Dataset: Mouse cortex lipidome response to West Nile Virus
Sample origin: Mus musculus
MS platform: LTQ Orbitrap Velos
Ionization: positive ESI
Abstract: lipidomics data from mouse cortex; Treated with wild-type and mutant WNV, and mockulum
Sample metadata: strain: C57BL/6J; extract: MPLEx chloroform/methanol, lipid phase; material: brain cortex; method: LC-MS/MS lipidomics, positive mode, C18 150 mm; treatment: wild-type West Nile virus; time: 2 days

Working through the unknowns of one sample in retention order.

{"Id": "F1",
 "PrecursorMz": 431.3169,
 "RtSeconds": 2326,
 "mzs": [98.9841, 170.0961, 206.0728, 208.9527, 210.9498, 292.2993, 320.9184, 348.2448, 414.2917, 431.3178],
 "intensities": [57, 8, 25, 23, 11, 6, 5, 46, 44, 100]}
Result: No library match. No formula scored well. Precursor loses NH3 to 414.2917. Small ions: 170.0961 C12H12N+.

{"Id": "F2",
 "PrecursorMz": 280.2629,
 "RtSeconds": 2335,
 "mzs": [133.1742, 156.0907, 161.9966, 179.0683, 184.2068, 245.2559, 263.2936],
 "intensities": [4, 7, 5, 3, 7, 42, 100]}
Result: The ion is C18H34NO+. A better scan would help confirm this. Much of the strong signal is not assigned to this ion.

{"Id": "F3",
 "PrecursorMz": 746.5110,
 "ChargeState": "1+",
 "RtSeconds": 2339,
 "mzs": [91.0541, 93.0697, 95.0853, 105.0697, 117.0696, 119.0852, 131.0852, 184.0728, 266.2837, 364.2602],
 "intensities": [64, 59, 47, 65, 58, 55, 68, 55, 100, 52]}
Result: Best ion formula, uncertain: C43H73NO7P+.
Peak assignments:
- 91.0541 = C7H7+
- 93.0697 = C7H9+
- 95.0853 = C7H11+
- 105.0697 = C8H9+
- 117.0696 = C9H9+
- 119.0852 = C9H11+
- 131.0852 = C10H11+
- 184.0728 = C5H15NO4P+
- 266.2837 = C18H36N+
- 364.2602 = C18H39NO4P+

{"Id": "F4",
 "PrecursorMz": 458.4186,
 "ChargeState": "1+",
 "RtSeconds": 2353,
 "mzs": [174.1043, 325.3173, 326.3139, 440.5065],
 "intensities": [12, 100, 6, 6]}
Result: The ion is C27H56NO4+. A better scan would help confirm this.

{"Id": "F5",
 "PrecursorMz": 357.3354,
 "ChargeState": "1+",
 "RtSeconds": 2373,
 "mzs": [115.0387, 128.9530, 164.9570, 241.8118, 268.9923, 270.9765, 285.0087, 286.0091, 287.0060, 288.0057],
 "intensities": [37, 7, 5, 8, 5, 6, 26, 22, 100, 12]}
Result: Best ion formula, uncertain: C22H45O3+. Another ion of the same compound would help confirm this. Much of the strong signal is not assigned to this ion.

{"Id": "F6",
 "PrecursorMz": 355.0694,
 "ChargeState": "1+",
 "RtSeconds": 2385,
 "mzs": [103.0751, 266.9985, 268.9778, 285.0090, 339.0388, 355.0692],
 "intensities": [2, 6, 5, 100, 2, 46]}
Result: Reads as siloxane background ion.

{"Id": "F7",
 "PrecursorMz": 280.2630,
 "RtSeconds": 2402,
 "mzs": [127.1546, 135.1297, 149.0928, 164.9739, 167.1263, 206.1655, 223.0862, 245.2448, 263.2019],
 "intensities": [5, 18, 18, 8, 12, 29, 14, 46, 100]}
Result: The ion is C18H34NO+. A better scan would help confirm this. Much of the strong signal is not assigned to this ion.

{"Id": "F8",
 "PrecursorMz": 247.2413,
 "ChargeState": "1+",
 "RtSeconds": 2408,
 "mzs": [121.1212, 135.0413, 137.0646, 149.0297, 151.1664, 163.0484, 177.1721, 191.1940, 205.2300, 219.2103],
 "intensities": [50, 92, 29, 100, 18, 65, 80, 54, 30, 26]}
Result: The ion is C18H31+. A better scan would help confirm this. Much of the strong signal is not assigned to this ion.
